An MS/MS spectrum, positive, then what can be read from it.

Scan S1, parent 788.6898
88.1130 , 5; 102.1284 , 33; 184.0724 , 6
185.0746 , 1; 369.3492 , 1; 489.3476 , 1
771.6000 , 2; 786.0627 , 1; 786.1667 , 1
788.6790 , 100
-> By mass alone: 102.1284 C6H16N+, 88.1130 C5H14N+. Retention time: 9.0 min.

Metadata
Sample origin: Rattus norvegicus
Study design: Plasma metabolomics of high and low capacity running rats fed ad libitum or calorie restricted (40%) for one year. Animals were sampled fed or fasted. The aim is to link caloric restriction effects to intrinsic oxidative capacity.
Method: reversed phase LC-QTOF
Feeding state: Fed
Treatment: caloric restriction 40%
Genotype: low capacity runner
Material: plasma
Time: 52 weeks of diet
Project: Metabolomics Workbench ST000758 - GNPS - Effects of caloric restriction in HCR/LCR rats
